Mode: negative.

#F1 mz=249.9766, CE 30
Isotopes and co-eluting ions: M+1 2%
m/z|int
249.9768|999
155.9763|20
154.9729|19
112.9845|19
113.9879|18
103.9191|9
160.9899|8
Likely inorganic or metal-containing ion. (p = 0.80). Eluted at 24.9 min.

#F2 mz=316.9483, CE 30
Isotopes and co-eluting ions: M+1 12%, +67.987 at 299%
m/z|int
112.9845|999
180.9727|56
Likely inorganic or metal-containing ion. (p = 0.80). Eluted at 24.9 min.

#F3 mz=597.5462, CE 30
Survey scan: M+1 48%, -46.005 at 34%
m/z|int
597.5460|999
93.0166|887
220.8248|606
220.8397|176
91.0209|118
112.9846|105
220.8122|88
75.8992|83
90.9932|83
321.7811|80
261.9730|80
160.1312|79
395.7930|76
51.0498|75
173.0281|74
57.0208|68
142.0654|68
Best ion formula, uncertain: C37H73O5-. This ion alone may not settle the call. Some main peaks are unassigned, so the spectrum may be mixed. Eluted at 24.9 min.

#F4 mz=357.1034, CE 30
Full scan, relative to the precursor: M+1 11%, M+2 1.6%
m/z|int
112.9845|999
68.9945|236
Best ion formula, uncertain: C12H21O12-. Some main peaks are unassigned, so the spectrum may be mixed. Eluted at 24.9 min.

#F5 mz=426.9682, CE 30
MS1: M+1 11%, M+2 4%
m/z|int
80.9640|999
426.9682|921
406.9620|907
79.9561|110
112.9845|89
Likely inorganic or metal-containing ion. (p = 0.80). Eluted at 24.9 min.

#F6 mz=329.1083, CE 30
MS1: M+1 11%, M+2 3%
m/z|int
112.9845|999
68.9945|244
Ion C10H16F3N4O5-, likely [M+CF3COO]- of C8H16N4O3; structure open. This ion alone may not settle the call. (p = 0.83). Eluted at 24.8 min.
Peak assignments: 112.9845 = C2F3O2-

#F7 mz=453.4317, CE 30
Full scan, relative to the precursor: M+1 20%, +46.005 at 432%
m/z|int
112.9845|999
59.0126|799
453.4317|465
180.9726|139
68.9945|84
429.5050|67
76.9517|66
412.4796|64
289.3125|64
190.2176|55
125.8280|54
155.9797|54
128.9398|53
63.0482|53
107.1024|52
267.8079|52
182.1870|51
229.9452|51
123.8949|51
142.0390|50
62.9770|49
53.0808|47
Composition C29H57O3-; not identified further. This scan alone may not settle the call. Eluted at 24.9 min.

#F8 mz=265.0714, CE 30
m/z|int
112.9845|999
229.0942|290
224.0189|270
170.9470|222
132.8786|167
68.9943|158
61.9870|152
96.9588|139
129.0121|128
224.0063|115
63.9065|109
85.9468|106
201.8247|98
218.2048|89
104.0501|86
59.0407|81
Precursor loses HCl to 229.0942. Eluted at 24.9 min.

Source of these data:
MS platform: Thermo Q Exactive HF-X Orbitrap
Preparation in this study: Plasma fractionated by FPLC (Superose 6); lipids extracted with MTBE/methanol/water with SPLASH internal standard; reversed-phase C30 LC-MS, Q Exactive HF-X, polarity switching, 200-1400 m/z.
This injection: run type: pooled QC; method: reversed phase C30, polarity switching; chromatography: Reversed phase; Thermo Accucore C30 (150 x 2.1 mm, 2.6 µm); material: Blood (plasma); sec fraction: QC Pool
Title: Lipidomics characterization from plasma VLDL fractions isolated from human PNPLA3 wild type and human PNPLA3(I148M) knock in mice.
